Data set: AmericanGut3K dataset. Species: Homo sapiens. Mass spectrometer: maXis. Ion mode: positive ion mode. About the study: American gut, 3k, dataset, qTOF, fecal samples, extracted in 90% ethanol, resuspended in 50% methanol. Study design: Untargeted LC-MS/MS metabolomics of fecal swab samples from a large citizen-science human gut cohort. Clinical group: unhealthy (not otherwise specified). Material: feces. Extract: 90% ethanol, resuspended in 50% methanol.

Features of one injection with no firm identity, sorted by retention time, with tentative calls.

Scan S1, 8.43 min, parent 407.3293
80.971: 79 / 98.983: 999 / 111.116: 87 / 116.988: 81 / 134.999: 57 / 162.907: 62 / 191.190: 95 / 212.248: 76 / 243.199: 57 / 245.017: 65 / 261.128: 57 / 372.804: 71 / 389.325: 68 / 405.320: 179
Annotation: Tentative composition C22H48O4P+. This scan alone may not settle the call. Estimated probability 0.81.
Assigned peaks: m/z 98.983 H4O4P+ | m/z 111.116 C8H15+

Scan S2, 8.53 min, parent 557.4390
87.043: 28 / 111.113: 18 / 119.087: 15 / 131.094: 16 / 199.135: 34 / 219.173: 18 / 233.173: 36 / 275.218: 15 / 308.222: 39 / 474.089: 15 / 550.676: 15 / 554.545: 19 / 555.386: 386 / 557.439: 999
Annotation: Tentative composition C30H62NaO7+. This ion alone may not settle the call.

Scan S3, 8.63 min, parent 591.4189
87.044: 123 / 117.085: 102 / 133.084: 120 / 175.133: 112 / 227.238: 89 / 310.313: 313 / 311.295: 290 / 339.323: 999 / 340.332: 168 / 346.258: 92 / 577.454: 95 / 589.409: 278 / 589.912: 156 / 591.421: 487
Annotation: Low-mass fragments fit 87.044 C4H7O2+. No formula scored well. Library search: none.

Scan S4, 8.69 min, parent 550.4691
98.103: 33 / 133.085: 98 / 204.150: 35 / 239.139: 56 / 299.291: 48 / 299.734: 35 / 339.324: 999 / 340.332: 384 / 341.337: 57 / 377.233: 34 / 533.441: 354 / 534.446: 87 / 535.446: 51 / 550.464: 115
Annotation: C30H64NO7+; most likely C30H60O7 as [M+NH4]+. No structure assigned. Some main peaks are unassigned, so the spectrum may be mixed.

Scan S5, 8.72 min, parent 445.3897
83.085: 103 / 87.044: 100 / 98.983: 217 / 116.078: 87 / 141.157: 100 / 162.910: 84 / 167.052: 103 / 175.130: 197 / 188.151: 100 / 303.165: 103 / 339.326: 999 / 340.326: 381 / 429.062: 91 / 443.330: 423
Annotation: Tentative composition C26H53O5+. This scan alone may not settle the call.

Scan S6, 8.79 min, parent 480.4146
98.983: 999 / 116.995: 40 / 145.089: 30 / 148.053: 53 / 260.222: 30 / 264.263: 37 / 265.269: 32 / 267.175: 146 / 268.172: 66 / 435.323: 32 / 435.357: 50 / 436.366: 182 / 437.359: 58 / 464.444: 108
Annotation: C26H59NO4P+; most likely C26H55O4P as [M+NH4]+. No structure assigned. Estimated probability 0.78.
Chance of each structure for C26H55O4P [M+NH4]+: didodecyl ethyl phosphate, CCCCCCCCCCCCOP(=O)(OCC)OCCCCCCCCCCCC 0.30 | something else 0.70
Assigned peaks: m/z 98.983 H4O4P+ | m/z 435.357 C24H52O4P+

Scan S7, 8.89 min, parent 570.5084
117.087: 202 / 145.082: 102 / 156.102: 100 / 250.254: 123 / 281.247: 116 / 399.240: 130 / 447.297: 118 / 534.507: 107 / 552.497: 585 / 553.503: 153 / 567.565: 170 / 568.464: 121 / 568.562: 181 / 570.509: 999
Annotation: Ion formula C34H68NO5+; adduct and structure open.

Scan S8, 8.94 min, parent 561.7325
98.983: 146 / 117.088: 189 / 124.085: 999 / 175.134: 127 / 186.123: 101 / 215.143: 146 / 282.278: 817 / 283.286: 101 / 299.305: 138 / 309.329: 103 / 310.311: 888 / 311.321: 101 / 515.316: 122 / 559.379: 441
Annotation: No formula scored well. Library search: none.

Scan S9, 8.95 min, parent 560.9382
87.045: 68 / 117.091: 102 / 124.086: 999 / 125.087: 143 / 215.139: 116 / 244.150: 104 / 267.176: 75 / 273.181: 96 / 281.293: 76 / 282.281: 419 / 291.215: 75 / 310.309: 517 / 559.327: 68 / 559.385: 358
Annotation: Low-mass fragments fit 124.086 C6H10N3+, 117.091 C6H13O2+, 87.045 C4H7O2+. No formula scored well. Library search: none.

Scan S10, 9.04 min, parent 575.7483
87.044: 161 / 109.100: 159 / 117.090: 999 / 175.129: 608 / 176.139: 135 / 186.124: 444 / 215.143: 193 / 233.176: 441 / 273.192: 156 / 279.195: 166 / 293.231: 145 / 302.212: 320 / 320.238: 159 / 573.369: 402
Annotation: Low-mass fragments fit 109.100 C8H13+, 87.044 C4H7O2+. No formula scored well. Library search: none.

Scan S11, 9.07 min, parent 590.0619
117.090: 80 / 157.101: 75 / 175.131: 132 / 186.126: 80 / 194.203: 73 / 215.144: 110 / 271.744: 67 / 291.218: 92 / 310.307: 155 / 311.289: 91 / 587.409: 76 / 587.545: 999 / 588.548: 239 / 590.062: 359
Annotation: Reads as inorganic or metal-containing ion. This scan alone may not settle the call. Estimated probability 0.71.

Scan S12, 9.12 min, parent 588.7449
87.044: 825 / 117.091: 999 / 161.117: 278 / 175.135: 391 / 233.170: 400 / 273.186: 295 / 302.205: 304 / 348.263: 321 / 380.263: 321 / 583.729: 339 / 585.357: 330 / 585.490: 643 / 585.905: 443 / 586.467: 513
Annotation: Low-mass fragments fit 117.091 C6H13O2+, 87.044 C4H7O2+. No formula scored well. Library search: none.

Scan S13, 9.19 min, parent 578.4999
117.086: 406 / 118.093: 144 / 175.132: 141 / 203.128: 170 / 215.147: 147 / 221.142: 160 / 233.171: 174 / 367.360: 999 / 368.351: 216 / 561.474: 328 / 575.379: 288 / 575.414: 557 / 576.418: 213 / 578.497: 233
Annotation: Precursor loses NH3 to 561.474. No formula scored well. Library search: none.

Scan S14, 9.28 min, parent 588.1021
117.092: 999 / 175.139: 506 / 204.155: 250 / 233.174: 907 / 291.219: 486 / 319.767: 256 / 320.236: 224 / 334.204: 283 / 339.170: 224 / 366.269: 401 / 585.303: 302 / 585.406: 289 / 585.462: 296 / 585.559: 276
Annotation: Low-mass fragments fit 117.092 C6H13O2+. No formula scored well. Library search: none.

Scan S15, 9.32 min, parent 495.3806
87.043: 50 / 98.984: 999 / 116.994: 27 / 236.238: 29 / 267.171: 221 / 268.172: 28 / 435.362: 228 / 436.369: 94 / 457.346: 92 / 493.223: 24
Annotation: Candidate ion formulas, none certain: C26H56O6P+ 0.57; C31H52NaO3+ 0.20. Top candidate: [M+H]+ of C26H55O6P. Under C26H56O6P+: assigned ions: 267.171 C12H28O4P+, 98.984 H4O4P+, 87.043 C4H7O2+. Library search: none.
